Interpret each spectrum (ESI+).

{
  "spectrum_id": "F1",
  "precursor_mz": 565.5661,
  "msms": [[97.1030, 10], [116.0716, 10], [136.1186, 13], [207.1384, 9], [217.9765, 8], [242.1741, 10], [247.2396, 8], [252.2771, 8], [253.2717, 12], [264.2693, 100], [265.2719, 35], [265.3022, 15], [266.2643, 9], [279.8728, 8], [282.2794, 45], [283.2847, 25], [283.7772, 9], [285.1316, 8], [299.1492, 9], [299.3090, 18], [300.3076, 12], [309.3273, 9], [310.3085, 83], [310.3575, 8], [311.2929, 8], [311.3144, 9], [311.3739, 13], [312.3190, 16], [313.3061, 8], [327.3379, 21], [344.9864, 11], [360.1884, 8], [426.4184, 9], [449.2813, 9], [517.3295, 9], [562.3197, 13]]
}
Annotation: Tentatively N-[2-(hexadecanoylamino)ethyl]octadecanamide, CCCCCCCCCCCCCCCCCC(=O)NCCNC(=O)CCCCCCCCCCCCCCC or a related isomer (C36H72N2O2, [M+H]+). This scan alone may not settle the call. Confidence 0.60. Observed at 11.6 min.
Assigned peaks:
  m/z 116.0716 C5H10NO2+
  m/z 207.1384 C13H19O2+
  m/z 247.2396 C13H31N2O2+
  m/z 264.2693 C18H34N+
  m/z 282.2794 C18H36NO+
  m/z 309.3273 C20H41N2+
  m/z 310.3085 C20H40NO+
  m/z 311.2929 C20H39O2+
  m/z 327.3379 C20H43N2O+
Ranked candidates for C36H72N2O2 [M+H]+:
  N-[2-(hexadecanoylamino)ethyl]octadecanamide, CCCCCCCCCCCCCCCCCC(=O)NCCNC(=O)CCCCCCCCCCCCCCC 0.60
  other 0.40

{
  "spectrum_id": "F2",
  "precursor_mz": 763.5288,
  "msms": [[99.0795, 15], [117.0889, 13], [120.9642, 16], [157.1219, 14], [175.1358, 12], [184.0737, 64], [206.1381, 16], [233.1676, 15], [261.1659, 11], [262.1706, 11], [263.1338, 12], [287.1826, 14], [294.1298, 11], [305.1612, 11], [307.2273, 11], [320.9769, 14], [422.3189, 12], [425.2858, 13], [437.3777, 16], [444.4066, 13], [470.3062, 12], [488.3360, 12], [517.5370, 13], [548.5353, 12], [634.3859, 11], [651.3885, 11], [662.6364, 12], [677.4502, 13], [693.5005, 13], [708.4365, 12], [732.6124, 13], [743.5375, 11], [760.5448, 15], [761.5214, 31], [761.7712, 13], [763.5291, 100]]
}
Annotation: Tentatively the lipid PS 33:2 (C39H72NO10P, [M+NH4]+). This scan alone may not settle the call. Confidence 0.65. Observed at 11.0 min.
Assigned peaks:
  m/z 99.0795 C6H11O+
  m/z 157.1219 C9H17O2+
  m/z 184.0737 C5H15NO4P+
  m/z 206.1381 C9H20NO4+
  m/z 261.1659 C20H21+
  m/z 294.1298 C22H16N+
  m/z 444.4066 C26H54NO4+
  m/z 470.3062 C25H45NO5P+
  m/z 488.3360 C22H51NO8P+
  m/z 517.5370 C36H69O+
  m/z 763.5291 C39H76N2O10P+ precursor

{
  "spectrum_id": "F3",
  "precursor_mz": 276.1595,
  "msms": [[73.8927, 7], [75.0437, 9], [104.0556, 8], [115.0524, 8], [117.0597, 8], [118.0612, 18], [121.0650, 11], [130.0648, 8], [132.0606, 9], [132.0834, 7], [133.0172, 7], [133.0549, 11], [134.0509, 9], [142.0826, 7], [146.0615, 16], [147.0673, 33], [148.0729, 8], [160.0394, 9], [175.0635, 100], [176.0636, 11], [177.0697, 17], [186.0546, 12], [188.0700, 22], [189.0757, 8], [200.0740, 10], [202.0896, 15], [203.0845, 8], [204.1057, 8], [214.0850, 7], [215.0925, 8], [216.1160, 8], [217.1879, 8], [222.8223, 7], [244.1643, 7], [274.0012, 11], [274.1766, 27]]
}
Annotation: Likely formula C16H21NO3 ([M+H]+, ion C16H22NO3+). Confidence 0.83. Observed at 11.1 min.
Assigned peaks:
  m/z 75.0437 C3H7O2+
  m/z 121.0650 C8H9O+
  m/z 130.0648 C9H8N+
  m/z 160.0394 C9H6NO2+
  m/z 188.0700 C11H10NO2+ (C5H12O lost)
  m/z 214.0850 C13H12NO2+ (C3H10O lost)

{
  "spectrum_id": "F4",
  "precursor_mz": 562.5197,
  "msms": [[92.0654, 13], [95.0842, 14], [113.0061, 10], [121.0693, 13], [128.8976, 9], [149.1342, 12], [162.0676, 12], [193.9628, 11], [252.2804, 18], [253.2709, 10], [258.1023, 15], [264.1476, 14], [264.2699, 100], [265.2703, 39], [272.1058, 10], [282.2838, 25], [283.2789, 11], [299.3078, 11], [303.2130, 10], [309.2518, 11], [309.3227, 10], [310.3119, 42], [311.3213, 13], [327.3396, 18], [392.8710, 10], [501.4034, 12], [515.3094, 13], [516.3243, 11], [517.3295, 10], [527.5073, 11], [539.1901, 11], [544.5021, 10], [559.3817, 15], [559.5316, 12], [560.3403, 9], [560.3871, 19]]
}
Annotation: Probably Cer 36:3;O2, C36H67NO3, as [M+H]+. Much of the strong signal is not assigned to this ion. Observed at 11.6 min.

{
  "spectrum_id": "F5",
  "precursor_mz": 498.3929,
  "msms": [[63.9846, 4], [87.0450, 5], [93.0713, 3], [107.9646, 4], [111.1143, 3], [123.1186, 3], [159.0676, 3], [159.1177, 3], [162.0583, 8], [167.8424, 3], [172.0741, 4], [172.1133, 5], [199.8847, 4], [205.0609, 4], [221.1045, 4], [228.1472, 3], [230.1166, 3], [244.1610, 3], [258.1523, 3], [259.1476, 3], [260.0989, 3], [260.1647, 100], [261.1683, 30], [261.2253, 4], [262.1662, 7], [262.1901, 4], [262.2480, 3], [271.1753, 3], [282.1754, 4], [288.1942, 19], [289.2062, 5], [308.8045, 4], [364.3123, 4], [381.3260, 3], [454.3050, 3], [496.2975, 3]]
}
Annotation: Ion formula probably C32H52NO3+. Confidence 0.57. Observed at 11.5 min.
Assigned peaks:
  m/z 87.0450 C4H7O2+
  m/z 172.1133 C12H14N+
  m/z 260.1647 C16H22NO2+
  m/z 288.1942 C18H26NO2+

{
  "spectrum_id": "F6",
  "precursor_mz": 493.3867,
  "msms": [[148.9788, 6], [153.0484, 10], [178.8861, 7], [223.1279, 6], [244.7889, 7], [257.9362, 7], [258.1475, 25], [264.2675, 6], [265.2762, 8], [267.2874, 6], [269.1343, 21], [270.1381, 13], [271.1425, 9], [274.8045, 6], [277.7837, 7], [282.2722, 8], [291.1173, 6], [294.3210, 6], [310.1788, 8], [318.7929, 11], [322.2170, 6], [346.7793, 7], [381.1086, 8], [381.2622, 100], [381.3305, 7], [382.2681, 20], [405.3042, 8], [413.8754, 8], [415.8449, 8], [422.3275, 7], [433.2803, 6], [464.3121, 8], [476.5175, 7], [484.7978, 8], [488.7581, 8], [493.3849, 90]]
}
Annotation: Likely formula C28H54O5 ([M+Na]+, ion C28H54NaO5+). This scan alone may not settle the call. Confidence 0.78. Observed at 11.3 min.
Assigned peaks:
  m/z 381.2622 C20H38NaO5+
  m/z 493.3849 C28H54NaO5+ precursor
Ranked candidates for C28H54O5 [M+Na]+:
  2-ethylhexyl 6-[6-(2-ethylhexoxy)-6-oxohexoxy]hexanoate, CCCCC(CC)COC(=O)CCCCCOCCCCCC(=O)OCC(CC)CCCC 0.17
  other 0.83

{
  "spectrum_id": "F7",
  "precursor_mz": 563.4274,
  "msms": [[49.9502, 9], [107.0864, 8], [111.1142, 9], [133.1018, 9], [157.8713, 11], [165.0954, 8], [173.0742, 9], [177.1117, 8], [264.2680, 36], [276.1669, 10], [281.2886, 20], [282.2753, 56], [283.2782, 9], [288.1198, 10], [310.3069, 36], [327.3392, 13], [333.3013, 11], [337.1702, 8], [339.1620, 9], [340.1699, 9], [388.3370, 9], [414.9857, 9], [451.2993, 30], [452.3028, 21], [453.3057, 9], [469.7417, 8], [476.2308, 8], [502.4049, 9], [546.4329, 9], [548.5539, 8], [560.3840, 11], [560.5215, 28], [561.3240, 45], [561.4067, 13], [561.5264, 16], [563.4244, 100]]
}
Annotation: Ion formula probably C29H59N2O8+. This scan alone may not settle the call. Observed at 11.4 min.

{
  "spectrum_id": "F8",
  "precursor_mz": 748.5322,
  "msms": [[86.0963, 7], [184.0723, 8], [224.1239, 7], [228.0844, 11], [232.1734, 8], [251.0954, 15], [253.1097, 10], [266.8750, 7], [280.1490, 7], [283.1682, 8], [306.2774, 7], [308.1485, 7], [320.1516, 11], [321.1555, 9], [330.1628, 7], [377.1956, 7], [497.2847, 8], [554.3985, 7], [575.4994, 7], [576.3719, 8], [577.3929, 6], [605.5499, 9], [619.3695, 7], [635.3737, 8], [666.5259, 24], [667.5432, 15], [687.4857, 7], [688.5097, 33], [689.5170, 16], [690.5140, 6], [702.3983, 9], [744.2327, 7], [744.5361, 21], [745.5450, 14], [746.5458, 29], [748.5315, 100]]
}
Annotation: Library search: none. Formula: undetermined. Precursor loses C2H4O2 to 688.5097. Low-mass fragments fit 86.0963 C5H12N+. Observed at 11.4 min.

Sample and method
Source given for the study: Homo sapiens
Acquired on: maXis
Preparation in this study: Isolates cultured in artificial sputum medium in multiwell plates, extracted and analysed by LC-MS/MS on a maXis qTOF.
Medium: artificial sputum medium
Material: culture
Title: CF Strains ASM Media
